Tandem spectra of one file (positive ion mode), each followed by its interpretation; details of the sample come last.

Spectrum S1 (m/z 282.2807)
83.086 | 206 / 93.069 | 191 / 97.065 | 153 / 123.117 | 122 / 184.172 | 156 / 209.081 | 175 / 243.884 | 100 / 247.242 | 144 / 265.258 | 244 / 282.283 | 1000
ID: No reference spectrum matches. No confident formula. Fragments with one fitting formula: 123.117 C9H15+, 97.065 C6H9O+, 83.086 C6H11+. Eluted at 13.1 min.

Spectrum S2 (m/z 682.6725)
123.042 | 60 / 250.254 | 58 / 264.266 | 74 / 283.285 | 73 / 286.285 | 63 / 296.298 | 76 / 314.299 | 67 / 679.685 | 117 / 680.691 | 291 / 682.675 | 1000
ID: Best ion formula, uncertain: C43H88NO4+. A better scan would help confirm this. Eluted at 13.1 min.

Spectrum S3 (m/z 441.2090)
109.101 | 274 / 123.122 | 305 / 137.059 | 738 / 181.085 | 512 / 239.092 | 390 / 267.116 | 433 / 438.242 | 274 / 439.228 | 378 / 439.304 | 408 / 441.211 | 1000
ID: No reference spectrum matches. No confident formula. Fragments with one fitting formula: 109.101 C8H13+. Eluted at 13.2 min.

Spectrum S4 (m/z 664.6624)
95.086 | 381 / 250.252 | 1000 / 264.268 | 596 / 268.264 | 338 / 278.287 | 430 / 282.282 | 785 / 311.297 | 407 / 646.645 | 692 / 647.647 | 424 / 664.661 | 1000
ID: Probably Cer 43:1;O2, C43H85NO3, as [M+H]+. Eluted at 13.2 min.

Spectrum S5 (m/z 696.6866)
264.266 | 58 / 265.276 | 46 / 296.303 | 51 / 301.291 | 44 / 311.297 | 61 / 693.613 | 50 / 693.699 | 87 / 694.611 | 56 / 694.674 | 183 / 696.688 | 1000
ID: Best ion formula, uncertain: C44H90NO4+. Eluted at 13.2 min.

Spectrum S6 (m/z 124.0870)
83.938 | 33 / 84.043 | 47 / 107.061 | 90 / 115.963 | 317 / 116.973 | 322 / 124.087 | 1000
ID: Best ion formula, uncertain: C6H10N3+. Eluted at 13.2 min.

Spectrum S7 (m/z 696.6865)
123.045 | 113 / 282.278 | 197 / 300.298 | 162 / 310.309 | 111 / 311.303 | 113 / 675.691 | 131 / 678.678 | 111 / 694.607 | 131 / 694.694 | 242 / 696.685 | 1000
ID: Best ion formula, uncertain: C44H90NO4+. Eluted at 13.2 min.

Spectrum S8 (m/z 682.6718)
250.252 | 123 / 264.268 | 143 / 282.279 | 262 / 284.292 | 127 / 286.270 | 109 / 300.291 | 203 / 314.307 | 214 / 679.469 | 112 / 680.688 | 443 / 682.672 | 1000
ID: Best ion formula, uncertain: C43H88NO4+. A better scan would help confirm this. Eluted at 13.2 min.

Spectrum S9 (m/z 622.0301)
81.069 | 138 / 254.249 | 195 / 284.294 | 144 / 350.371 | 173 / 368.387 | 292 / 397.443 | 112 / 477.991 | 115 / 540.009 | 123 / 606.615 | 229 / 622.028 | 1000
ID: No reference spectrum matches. No confident formula. Fragments with one fitting formula: 81.069 C6H9+. Eluted at 13.2 min.

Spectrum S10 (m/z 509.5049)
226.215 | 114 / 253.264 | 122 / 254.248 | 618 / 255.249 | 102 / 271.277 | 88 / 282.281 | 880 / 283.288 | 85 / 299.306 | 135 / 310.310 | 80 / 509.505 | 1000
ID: The ion is C32H65N2O2+. A better scan would help confirm this. Eluted at 13.2 min.

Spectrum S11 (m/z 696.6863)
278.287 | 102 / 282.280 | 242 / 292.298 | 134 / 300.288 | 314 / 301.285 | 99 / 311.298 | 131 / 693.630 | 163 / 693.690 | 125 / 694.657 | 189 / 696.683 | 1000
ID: Best ion formula, uncertain: C44H90NO4+. Eluted at 13.2 min.

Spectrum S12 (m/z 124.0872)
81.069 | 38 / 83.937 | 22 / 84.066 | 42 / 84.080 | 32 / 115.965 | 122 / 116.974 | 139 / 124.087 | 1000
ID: The ion is C6H10N3+. A better scan would help confirm this. Eluted at 13.2 min.

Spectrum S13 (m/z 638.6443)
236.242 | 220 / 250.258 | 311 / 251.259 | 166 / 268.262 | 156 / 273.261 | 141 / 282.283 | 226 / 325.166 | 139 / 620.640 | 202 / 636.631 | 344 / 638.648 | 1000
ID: Best ion formula, uncertain: C41H84NO3+. Eluted at 13.2 min.

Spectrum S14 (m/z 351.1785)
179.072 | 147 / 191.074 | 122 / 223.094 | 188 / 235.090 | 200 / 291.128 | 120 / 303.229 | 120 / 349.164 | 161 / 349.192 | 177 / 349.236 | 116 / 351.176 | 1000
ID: Best ion formula, uncertain: C17H28NaO6+. A better scan would help confirm this. Eluted at 13.2 min.

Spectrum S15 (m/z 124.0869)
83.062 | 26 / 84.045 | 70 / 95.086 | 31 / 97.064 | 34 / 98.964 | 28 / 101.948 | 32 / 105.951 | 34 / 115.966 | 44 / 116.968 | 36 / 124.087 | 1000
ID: Best ion formula, uncertain: C6H10N3+. Eluted at 13.2 min.

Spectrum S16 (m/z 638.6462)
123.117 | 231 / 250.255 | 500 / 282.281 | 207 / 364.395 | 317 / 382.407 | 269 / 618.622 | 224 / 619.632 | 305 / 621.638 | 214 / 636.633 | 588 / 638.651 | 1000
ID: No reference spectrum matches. No confident formula. Fragments with one fitting formula: 123.117 C9H15+. Eluted at 13.2 min.

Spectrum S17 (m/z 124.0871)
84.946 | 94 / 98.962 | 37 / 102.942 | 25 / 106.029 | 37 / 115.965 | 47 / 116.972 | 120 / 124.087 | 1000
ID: Reads as inorganic or metal-containing ion. Eluted at 13.3 min.

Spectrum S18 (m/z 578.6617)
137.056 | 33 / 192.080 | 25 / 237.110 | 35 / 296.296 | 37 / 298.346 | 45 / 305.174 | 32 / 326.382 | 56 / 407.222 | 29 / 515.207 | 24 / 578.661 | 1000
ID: Best ion formula, uncertain: C40H84N+. A better scan would help confirm this. Eluted at 13.3 min.

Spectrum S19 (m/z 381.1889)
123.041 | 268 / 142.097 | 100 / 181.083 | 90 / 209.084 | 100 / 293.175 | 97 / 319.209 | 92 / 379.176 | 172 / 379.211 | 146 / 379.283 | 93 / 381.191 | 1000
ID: Best ion formula, uncertain: C20H29O7+. A better scan would help confirm this. Eluted at 13.3 min.

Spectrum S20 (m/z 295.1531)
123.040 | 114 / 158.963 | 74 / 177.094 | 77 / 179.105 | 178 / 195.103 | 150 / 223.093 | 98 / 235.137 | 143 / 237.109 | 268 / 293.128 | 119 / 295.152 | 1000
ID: Best ion formula, uncertain: C14H24NaO5+. A better scan would help confirm this. Eluted at 13.3 min.

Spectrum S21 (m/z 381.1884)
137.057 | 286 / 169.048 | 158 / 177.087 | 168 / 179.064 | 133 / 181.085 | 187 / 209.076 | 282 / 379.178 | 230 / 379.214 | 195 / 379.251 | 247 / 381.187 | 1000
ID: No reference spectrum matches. No confident formula. Eluted at 13.3 min.

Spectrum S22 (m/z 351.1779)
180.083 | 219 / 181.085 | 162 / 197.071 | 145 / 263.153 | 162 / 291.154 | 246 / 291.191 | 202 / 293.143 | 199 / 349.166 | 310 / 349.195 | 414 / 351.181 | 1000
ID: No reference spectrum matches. No confident formula. Eluted at 13.3 min.

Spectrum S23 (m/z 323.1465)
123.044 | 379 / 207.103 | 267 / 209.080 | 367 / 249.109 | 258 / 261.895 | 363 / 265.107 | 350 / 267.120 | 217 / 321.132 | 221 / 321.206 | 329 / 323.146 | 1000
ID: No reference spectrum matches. No confident formula. Fragments with one fitting formula: 123.044 C7H7O2+. Eluted at 13.3 min.

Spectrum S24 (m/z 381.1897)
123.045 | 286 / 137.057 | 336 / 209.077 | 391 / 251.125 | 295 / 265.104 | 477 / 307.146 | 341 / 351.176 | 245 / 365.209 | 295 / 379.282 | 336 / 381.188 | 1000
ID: Best ion formula, uncertain: C20H29O7+. A better scan would help confirm this. Much of the strong signal is not assigned to this ion. Eluted at 13.3 min.

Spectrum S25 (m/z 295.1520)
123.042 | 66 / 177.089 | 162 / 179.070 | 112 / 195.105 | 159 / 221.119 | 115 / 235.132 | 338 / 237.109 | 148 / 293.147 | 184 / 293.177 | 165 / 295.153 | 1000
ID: Best ion formula, uncertain: C14H24NaO5+. A better scan would help confirm this. Eluted at 13.3 min.

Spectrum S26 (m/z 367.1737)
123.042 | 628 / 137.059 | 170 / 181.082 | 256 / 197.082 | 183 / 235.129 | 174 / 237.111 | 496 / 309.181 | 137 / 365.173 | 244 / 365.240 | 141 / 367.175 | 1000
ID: Best ion formula, uncertain: C18H24N4NaO3+. Eluted at 13.3 min.
Peaks:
123.042 C5H8NaO2+
137.059 C8H9O2+
197.082 C11H9N4+
237.111 C12H14N4Na+
309.181 C17H24N3NaO+•
367.175 C18H24N4NaO3+ (precursor)
Chance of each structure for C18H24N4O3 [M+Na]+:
O=[N+]([O-])C1=CC=C2C(=NC3(CCCCC3)N2O)C1=NC1CCCCC1 (38%)
not listed (62%)

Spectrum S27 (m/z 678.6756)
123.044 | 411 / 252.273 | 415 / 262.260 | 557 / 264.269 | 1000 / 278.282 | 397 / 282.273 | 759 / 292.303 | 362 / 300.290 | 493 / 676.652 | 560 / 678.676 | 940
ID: Ion C44H88NO3+, likely [M+H]+ of C44H87NO3; structure open. Eluted at 13.3 min.

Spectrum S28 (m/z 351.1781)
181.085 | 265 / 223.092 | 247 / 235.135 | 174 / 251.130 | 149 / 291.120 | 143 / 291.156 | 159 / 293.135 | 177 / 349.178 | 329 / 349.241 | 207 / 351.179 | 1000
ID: Best ion formula, uncertain: C17H28NaO6+. A better scan would help confirm this. Eluted at 13.3 min.

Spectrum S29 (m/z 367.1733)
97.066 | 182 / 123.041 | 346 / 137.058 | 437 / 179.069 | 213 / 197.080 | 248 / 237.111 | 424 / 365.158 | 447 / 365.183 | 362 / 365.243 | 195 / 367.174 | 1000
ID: Best ion formula, uncertain: C17H28NaO7+. The call may need more than this one scan. Eluted at 13.4 min.

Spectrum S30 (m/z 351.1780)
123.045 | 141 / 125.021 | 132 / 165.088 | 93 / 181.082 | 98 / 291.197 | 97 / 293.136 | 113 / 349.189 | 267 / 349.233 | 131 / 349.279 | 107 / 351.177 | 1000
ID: Best ion formula, uncertain: C17H28NaO6+. Eluted at 13.4 min.

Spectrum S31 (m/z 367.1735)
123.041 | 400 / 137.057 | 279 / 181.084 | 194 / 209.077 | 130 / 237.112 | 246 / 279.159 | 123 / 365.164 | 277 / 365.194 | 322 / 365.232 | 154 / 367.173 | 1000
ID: Best ion formula, uncertain: C17H28NaO7+. The call may need more than this one scan. Eluted at 13.4 min.

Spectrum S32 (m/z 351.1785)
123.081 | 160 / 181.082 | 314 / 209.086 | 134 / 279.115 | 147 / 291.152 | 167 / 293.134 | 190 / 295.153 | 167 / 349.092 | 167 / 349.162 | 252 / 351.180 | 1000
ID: Best ion formula, uncertain: C17H28NaO6+. A better scan would help confirm this. Eluted at 13.4 min.

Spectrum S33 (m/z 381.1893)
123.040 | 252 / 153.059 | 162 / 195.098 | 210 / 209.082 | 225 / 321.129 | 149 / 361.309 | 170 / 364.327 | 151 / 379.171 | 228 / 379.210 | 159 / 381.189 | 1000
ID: Best ion formula, uncertain: C20H29O7+. A better scan would help confirm this. Much of the strong signal is not assigned to this ion. Eluted at 13.4 min.

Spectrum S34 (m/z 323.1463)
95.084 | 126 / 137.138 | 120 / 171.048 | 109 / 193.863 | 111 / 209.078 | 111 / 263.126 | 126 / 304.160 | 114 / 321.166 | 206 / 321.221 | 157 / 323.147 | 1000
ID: Best ion formula, uncertain: C15H24NaO6+. The call may need more than this one scan. Eluted at 13.4 min.

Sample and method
Organism or sample type: Citrus sinensis
Instrument: maXis 4G
Preparation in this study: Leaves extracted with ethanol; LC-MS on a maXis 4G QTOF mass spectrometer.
Study design: Leaf tissue of sweet orange trees from orchards was profiled by untargeted metabolomics. Trees include huanglongbing (greening) affected trees and survivor trees with modest decline.
This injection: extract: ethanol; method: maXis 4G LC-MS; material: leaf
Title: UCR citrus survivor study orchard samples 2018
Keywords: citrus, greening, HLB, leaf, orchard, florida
